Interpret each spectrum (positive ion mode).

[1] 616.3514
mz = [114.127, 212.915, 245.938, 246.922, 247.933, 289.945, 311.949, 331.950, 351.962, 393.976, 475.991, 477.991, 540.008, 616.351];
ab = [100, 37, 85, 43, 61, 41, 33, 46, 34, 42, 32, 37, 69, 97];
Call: Best ion formula, uncertain: C35H46N5O5+. This scan alone may not settle the call. Some main peaks are unassigned, so the spectrum may be mixed. tR 3.9 min.

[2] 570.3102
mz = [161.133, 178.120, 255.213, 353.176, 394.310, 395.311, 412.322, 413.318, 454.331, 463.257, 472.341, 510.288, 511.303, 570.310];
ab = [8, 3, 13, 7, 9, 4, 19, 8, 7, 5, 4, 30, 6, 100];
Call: Likely formula C29H47NO8S ([M+H]+, ion C29H48NO8S+). Estimated probability 0.89. tR 3.9 min.
Peak formulas, by exact mass: 570.310 C29H48NO8S+ (precursor) | 510.288 C27H44NO6S+ loss of C2H4O2 | 472.341 C29H46NO4+ loss of H2O4S | 394.310 C27H40NO+ | 353.176 C19H29O4S+ | 255.213 C16H31S+ | 161.133 C12H17+

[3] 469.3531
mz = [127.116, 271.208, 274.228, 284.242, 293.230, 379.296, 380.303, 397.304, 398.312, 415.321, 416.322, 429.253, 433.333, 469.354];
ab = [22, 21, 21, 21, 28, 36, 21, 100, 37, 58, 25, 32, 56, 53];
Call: Best ion formula, uncertain: C27H49O6+. Some main peaks are unassigned, so the spectrum may be mixed. tR 4.0 min.

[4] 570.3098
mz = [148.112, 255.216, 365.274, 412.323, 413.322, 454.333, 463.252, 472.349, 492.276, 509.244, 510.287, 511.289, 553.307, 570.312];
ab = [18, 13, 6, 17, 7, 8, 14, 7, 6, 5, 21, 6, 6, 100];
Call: Best ion formula, uncertain: C29H48NO8S+. This scan alone may not settle the call. Estimated probability 0.78. tR 3.8 min.
Peak formulas, by exact mass: 570.312 C29H48NO8S+ (precursor) | 510.287 C27H44NO6S+ loss of C2H4O2 | 492.276 C27H42NO5S+ loss of C2H6O3 | 463.252 C26H39O5S+ | 454.333 C26H48NO3S+ | 365.274 C19H41O4S+ | 255.216 C16H31S+ | 148.112 C10H14N+

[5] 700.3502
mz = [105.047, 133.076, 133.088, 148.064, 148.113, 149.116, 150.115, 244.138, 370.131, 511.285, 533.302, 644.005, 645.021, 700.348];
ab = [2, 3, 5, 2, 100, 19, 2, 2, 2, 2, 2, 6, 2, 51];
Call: Best ion formula, uncertain: C42H46N5O5+. Estimated probability 0.68. tR 4.1 min.
Peak formulas, by exact mass: 700.348 C42H46N5O5+ (precursor) | 148.113 C10H14N+
Structure candidates for C42H45N5O5 [M+H]+, most likely first: Adouetine Z, CN(C)C(Cc1ccccc1)C(=O)N1CCCC1C(=O)NC1C(O)=NC(Cc2ccccc2)C(O)=NC=Cc2ccc(cc2)OC1c1ccccc1: 0.34 | CN(C)C(Cc1ccccc1)C(=O)NC(=O)C1CCCN1C1C(=O)NC(Cc2ccccc2)C(=O)NC=Cc2ccc(cc2)OC1c1ccccc1: 0.10 | other: 0.56

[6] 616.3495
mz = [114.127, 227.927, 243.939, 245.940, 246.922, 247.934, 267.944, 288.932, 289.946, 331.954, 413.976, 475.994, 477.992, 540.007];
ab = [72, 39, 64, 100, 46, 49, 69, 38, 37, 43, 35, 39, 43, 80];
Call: Best ion formula, uncertain: C35H46N5O5+. This scan alone may not settle the call. Some main peaks are unassigned, so the spectrum may be mixed. tR 3.9 min.

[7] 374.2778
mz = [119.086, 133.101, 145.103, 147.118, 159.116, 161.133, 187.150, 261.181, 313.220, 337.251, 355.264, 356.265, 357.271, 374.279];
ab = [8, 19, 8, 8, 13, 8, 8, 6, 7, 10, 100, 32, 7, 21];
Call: Low-mass fragments fit 161.133 C12H17+, 147.118 C11H15+, 133.101 C10H13+, 119.086 C9H11+. tR 4.0 min.

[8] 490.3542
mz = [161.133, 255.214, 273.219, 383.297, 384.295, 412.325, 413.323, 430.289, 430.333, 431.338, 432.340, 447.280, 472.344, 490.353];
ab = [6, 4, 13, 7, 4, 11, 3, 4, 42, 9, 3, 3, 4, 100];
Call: The ion is C29H48NO5+. This scan alone may not settle the call. Estimated probability 0.93. tR 4.1 min.
Peak formulas, by exact mass: 490.353 C29H48NO5+ (precursor) | 472.344 C29H46NO4+ loss of H2O | 430.333 C27H44NO3+ loss of C2H4O2 | 383.297 C26H39O2+ | 161.133 C12H17+

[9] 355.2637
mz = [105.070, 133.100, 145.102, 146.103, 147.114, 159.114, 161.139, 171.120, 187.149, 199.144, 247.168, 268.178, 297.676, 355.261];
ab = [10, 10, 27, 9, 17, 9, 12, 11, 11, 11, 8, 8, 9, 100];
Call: Best ion formula, uncertain: C24H35O2+. Possibly formed in the source. tR 4.2 min.

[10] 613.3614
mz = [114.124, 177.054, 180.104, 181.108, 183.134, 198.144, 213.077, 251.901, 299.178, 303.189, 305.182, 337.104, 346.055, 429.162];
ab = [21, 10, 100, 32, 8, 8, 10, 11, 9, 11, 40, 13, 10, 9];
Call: Best ion formula, uncertain: C33H49N4O7+. This scan alone may not settle the call. Some main peaks are unassigned, so the spectrum may be mixed. tR 4.0 min.

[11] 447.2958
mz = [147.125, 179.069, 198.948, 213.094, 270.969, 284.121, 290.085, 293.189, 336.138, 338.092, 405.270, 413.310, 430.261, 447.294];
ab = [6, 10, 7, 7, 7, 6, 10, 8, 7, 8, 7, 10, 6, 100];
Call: Best ion formula, uncertain: C21H44NaO8+. This ion alone may not settle the call. tR 3.9 min.

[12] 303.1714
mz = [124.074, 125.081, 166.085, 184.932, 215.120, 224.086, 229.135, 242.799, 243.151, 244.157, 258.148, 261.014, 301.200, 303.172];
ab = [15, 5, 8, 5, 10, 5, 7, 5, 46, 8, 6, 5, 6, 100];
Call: Best ion formula, uncertain: C17H23N2O3+. Estimated probability 0.53. tR 4.2 min.
Peak formulas, by exact mass: 258.148 C16H20NO2+ loss of CH3NO | 243.151 C15H19N2O+ loss of C2H4O2 | 229.135 C14H17N2O+ loss of C3H6O2 | 166.085 C9H12NO2+

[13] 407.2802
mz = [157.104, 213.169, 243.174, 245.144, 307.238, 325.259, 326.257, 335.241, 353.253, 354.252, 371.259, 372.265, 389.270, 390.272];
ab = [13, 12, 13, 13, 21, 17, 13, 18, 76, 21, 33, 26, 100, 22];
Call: Likely formula C24H38O5 ([M+H]+, ion C24H39O5+). tR 4.0 min.

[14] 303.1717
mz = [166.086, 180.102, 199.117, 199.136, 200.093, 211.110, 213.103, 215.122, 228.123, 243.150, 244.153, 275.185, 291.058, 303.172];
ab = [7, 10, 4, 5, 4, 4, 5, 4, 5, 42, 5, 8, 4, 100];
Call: Tentatively CCC1=C(C)C(=O)NC1=Cc1[nH]c(C)c(CCC(=O)O)c1C or a related isomer (C17H22N2O3, [M+H]+). This scan alone may not settle the call. Estimated probability 0.50. tR 4.1 min.
Peak formulas, by exact mass: 303.172 C17H23N2O3+ (precursor) | 243.150 C15H19N2O+ loss of C2H4O2 | 213.103 C13H13N2O+ loss of C4H10O2 | 211.110 C15H15O+ loss of C2H8N2O2 | 180.102 C10H14NO2+ | 166.086 C9H12NO2+
Structure candidates for C17H22N2O3 [M+H]+, most likely first: CCC1=C(C)C(=O)NC1=Cc1[nH]c(C)c(CCC(=O)O)c1C: 0.21 | CCC1=C(CC)C(=Cc2[nH]cc(CCC(=O)O)c2C)NC1=O: 0.08 | CCC1=C(C)C(=O)NC1=Cc1cc(C)c(CCCC(=O)O)[nH]1: 0.06 | CCC1=C(C)C(=Cc2[nH]cc(CCC(=O)OC)c2C)NC1=O: 0.05 | CCC1=C(C)C(=O)NC1=Cc1[nH]cc(CCC(=O)OC)c1C: 0.03 | other: 0.57

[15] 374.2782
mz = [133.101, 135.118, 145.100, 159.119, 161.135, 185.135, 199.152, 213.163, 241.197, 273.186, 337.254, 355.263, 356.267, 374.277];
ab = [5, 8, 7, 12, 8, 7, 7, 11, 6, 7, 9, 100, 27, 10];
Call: Low-mass fragments fit 135.118 C10H15+, 133.101 C10H13+. Ranked ion formulas (unconfirmed): C22H36N3O2+, score 0.27. tR 4.0 min.

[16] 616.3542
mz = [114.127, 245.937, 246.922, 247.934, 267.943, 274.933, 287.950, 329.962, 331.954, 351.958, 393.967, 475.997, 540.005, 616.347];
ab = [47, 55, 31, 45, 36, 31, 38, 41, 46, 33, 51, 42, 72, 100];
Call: Best ion formula, uncertain: C35H46N5O5+. This scan alone may not settle the call. Some main peaks are unassigned, so the spectrum may be mixed. tR 3.9 min.

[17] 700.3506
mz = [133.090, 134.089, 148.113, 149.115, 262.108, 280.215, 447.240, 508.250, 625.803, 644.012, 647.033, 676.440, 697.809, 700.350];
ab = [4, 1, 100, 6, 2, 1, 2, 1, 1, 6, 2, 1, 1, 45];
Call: Best ion formula, uncertain: C42H46N5O5+. Class: Carboxylic acids and derivatives. Estimated probability 0.68. tR 4.1 min.
Peak formulas, by exact mass: 700.350 C42H46N5O5+ (precursor) | 148.113 C10H14N+
Structure candidates for C42H45N5O5 [M+H]+, most likely first: Adouetine Z, CN(C)C(Cc1ccccc1)C(=O)N1CCCC1C(=O)NC1C(O)=NC(Cc2ccccc2)C(O)=NC=Cc2ccc(cc2)OC1c1ccccc1: 0.34 | CN(C)C(Cc1ccccc1)C(=O)NC(=O)C1CCCN1C1C(=O)NC(Cc2ccccc2)C(=O)NC=Cc2ccc(cc2)OC1c1ccccc1: 0.10 | other: 0.56

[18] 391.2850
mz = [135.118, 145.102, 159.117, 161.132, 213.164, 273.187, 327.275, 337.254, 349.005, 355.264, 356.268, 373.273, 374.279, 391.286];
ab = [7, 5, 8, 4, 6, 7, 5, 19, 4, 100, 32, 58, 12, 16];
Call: [M+H]+ of C24H38O4; best candidate, uncertain: 12-Ketolithocholic acid, CC(CCC(=O)O)C1CCC2C3CCC4CC(O)CCC4(C)C3CC(=O)C12C. Class: Steroids and steroid derivatives. Estimated probability 0.58. tR 4.0 min.
Peak formulas, by exact mass: 391.286 C24H39O4+ (precursor) | 373.273 C24H37O3+ loss of H2O | 355.264 C24H35O2+ loss of 2 H2O | 337.254 C24H33O+ loss of 3 H2O | 213.164 C16H21+ | 161.132 C12H17+ | 159.117 C12H15+ | 145.102 C11H13+ | 135.118 C10H15+
Structure candidates for C24H38O4 [M+H]+, most likely first: 12-Ketolithocholic acid, CC(CCC(=O)O)C1CCC2C3CCC4CC(O)CCC4(C)C3CC(=O)C12C: 0.58 | CC(CCC(=O)O)C1CCC2C3CCC4CCCCC4(C)C3C(=O)C(O)C12C: 0.07 | 3beta-Hydroxy-11-oxo-5beta-cholan-24-oic Acid, CC(CCC(=O)O)C1CCC2C3CCC4CC(O)CCC4(C)C3C(=O)CC12C: 0.04 | 3a,7k-chenodeoxy-cholic-acid, CC(CCC(=O)O)C1CCC2C3C(=O)CC4CC(O)CCC4(C)C3CCC12C: 0.04 | 7beta-Hydroxy-12-oxo-5beta-cholan-24-oic Acid, CC(CCC(=O)O)C1CCC2C3C(O)CC4CCCCC4(C)C3CC(=O)C12C: 0.04 | other: 0.23

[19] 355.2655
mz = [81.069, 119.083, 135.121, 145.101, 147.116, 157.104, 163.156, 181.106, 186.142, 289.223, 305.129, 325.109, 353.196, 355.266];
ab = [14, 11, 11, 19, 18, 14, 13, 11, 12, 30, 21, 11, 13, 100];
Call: The ion is C24H35O2+. This scan alone may not settle the call. Some main peaks are unassigned, so the spectrum may be mixed. tR 4.1 min.

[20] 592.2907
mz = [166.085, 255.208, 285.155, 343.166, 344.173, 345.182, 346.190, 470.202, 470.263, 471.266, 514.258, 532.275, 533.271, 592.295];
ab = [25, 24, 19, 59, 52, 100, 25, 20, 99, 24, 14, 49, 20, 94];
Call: Best ion formula, uncertain: C29H47NNaO8S+. This ion alone may not settle the call. Estimated probability 0.77. tR 3.9 min.
Peak formulas, by exact mass: 592.295 C29H47NNaO8S+ (precursor) | 532.275 C29H42NO6S+ loss of H5NaO2 | 514.258 C27H41NNaO5S+ loss of C2H6O3 | 285.155 C11H25O8+

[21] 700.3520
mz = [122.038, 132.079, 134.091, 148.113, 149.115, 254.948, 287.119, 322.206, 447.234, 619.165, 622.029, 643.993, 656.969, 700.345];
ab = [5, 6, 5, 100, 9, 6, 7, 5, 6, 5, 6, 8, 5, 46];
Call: Best ion formula, uncertain: C42H46N5O5+. Estimated probability 0.58. tR 4.0 min.
Peak formulas, by exact mass: 700.345 C42H46N5O5+ (precursor) | 447.234 C32H31O2+ | 287.119 C19H15N2O+ | 148.113 C10H14N+
Structure candidates for C42H45N5O5 [M+H]+, most likely first: Adouetine Z, CN(C)C(Cc1ccccc1)C(=O)N1CCCC1C(=O)NC1C(O)=NC(Cc2ccccc2)C(O)=NC=Cc2ccc(cc2)OC1c1ccccc1: 0.46 | other: 0.54

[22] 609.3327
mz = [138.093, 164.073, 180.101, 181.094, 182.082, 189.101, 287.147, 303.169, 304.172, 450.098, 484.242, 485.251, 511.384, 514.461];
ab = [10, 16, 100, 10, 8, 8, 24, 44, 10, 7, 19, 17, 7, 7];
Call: Best ion formula, uncertain: C33H45N4O7+. This scan alone may not settle the call. Estimated probability 0.74. tR 3.9 min.
Peak formulas, by exact mass: 485.251 C28H37O7+ | 484.242 C26H34N3O6+ | 303.169 C17H23N2O3+ | 189.101 C11H13N2O+ | 182.082 C9H12NO3+

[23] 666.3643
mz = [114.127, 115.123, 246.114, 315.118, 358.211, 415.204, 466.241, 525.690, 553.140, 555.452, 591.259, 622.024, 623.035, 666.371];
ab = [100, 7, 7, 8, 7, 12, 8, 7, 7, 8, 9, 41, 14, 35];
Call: Best ion formula, uncertain: C39H48N5O5+. Estimated probability 0.60. tR 4.0 min.
Peak formulas, by exact mass: 666.371 C39H48N5O5+ (precursor) | 466.241 C31H32NO3+ | 315.118 C25H15+ | 246.114 C14H16NO3+ | 115.123 C6H15N2+ | 114.127 C7H16N+
Structure candidates for C39H47N5O5 [M+H]+, most likely first: Jubanine C, CCC(C)C(C(=O)N1CCCC1C(=O)NC1C(=O)NC(Cc2ccccc2)C(=O)NC=Cc2ccc(cc2)OC1c1ccccc1)N(C)C: 0.32 | other: 0.68

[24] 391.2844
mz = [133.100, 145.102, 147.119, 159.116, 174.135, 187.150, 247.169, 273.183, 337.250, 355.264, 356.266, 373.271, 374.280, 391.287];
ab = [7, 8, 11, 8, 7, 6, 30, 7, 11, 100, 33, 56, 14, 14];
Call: Likely cholic acid, CC(CCC(=O)O)C1CCC2C3C(O)CC4CC(O)CCC4(C)C3CC(O)C12C or a close isomer (C24H40O5, [M+H-H2O]+). Estimated probability 0.74. tR 4.2 min.
Peak formulas, by exact mass: 391.287 C24H39O4+ (precursor) | 373.271 C24H37O3+ loss of H2O | 355.264 C24H35O2+ loss of 2 H2O | 337.250 C24H33O+ loss of 3 H2O | 273.183 C18H25O2+ | 247.169 C16H23O2+ | 187.150 C14H19+ | 159.116 C12H15+ | 145.102 C11H13+ | 133.100 C10H13+
Structure candidates, most likely first: cholic acid, CC(CCC(=O)O)C1CCC2C3C(O)CC4CC(O)CCC4(C)C3CC(O)C12C as [M+H-H2O]+: 0.35 | CC(CCC(=O)O)C1CCC2C3CCC4CC(O)CCC4(C)C34OC4CC12C as [M+H]+: 0.04 | 3beta-Hydroxy-11-oxo-5beta-cholan-24-oic Acid, CC(CCC(=O)O)C1CCC2C3CCC4CC(O)CCC4(C)C3C(=O)CC12C as [M+H]+: 0.04 | CC(CCC(=O)O)C1CCC2C3C(O)CC4CC(O)CCC4(C)C3C(O)CC12C as [M+H-H2O]+: 0.04 | 3alpha,12alpha,15alpha-Trihydroxy-5beta-cholan-24-oic Acid, CC(CCC(=O)O)C1CC(O)C2C3CCC4CC(O)CCC4(C)C3CC(O)C12C as [M+H-H2O]+: 0.04 | other: 0.49

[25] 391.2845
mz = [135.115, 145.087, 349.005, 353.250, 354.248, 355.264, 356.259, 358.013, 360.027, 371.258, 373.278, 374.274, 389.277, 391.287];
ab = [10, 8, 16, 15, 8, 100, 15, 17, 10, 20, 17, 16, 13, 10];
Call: The ion is C24H39O4+. tR 4.0 min.

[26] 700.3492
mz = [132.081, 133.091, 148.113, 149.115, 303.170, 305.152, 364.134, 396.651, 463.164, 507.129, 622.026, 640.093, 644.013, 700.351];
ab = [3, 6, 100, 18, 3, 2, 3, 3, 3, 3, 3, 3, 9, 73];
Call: Likely formula C42H45N5O5 ([M+H]+, ion C42H46N5O5+). Estimated probability 0.74. tR 4.1 min.
Peak formulas, by exact mass: 700.351 C42H46N5O5+ (precursor) | 148.113 C10H14N+
Structure candidates for C42H45N5O5 [M+H]+, most likely first: Adouetine Z, CN(C)C(Cc1ccccc1)C(=O)N1CCCC1C(=O)NC1C(O)=NC(Cc2ccccc2)C(O)=NC=Cc2ccc(cc2)OC1c1ccccc1: 0.43 | CN(C)C(Cc1ccccc1)C(=O)NC(=O)C1CCCN1C1C(=O)NC(Cc2ccccc2)C(=O)NC=Cc2ccc(cc2)OC1c1ccccc1: 0.19 | other: 0.38

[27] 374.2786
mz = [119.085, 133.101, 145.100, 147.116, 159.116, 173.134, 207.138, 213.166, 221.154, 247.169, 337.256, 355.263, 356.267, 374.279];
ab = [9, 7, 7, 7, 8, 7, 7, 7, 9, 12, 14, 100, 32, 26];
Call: Low-mass fragments fit 173.134 C13H17+, 133.101 C10H13+. Ranked ion formulas (unconfirmed): C22H36N3O2+, score 0.34. tR 4.2 min.

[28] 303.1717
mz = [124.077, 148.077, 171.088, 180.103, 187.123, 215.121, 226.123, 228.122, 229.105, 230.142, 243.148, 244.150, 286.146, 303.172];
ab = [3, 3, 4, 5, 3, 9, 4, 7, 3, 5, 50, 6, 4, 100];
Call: Likely formula C17H22N2O3 ([M+H]+, ion C17H23N2O3+). This scan alone may not settle the call. Estimated probability 0.89. tR 4.2 min.
Peak formulas, by exact mass: 303.172 C17H23N2O3+ (precursor) | 286.146 C17H20NO3+ loss of NH3 | 243.148 C15H19N2O+ loss of C2H4O2 | 226.123 C15H16NO+ loss of C2H7NO2 | 187.123 C12H15N2+ | 180.103 C10H14NO2+ | 148.077 C9H10NO+
Structure candidates for C17H22N2O3 [M+H]+, most likely first: CCC1=C(C)C(=O)NC1=Cc1[nH]c(C)c(CCC(=O)O)c1C: 0.19 | CCC1=C(C)C(=O)NC1=Cc1cc(C)c(CCCC(=O)O)[nH]1: 0.09 | CCC1=C(CC)C(=Cc2[nH]cc(CCC(=O)O)c2C)NC1=O: 0.09 | CC=C1C(=Cc2[nH]cc(CCC(=O)OC)c2C)NC(=O)C1C: 0.08 | CCC1=C(C)C(=Cc2[nH]cc(CCC(=O)OC)c2C)NC1=O: 0.04 | other: 0.51

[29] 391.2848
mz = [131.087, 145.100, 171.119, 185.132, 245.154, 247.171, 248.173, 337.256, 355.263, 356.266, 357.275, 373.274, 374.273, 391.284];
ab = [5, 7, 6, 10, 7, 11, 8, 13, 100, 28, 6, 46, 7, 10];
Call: Likely cholic acid, CC(CCC(=O)O)C1CCC2C3C(O)CC4CC(O)CCC4(C)C3CC(O)C12C or a close isomer (C24H40O5, [M+H-H2O]+). Estimated probability 0.74. tR 4.2 min.
Peak formulas, by exact mass: 391.284 C24H39O4+ (precursor) | 373.274 C24H37O3+ loss of H2O | 355.263 C24H35O2+ loss of 2 H2O | 247.171 C16H23O2+ | 245.154 C16H21O2+ | 185.132 C14H17+ | 145.100 C11H13+ | 131.087 C10H11+
Structure candidates, most likely first: cholic acid, CC(CCC(=O)O)C1CCC2C3C(O)CC4CC(O)CCC4(C)C3CC(O)C12C as [M+H-H2O]+: 0.35 | CC(CCC(=O)O)C1CCC2C3CCC4CC(O)CCC4(C)C34OC4CC12C as [M+H]+: 0.04 | 3beta-Hydroxy-11-oxo-5beta-cholan-24-oic Acid, CC(CCC(=O)O)C1CCC2C3CCC4CC(O)CCC4(C)C3C(=O)CC12C as [M+H]+: 0.04 | CC(CCC(=O)O)C1CCC2C3C(O)CC4CC(O)CCC4(C)C3C(O)CC12C as [M+H-H2O]+: 0.04 | 3alpha,12alpha,15alpha-Trihydroxy-5beta-cholan-24-oic Acid, CC(CCC(=O)O)C1CC(O)C2C3CCC4CC(O)CCC4(C)C3CC(O)C12C as [M+H-H2O]+: 0.04 | other: 0.49

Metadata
Organism: Homo sapiens
MS platform: impact
Time: day 24
Method: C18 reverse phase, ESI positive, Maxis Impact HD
Extract: ethanol-water (9:1)
Material: feces
Clinical group: healthy
Study: Malawi Legume Study
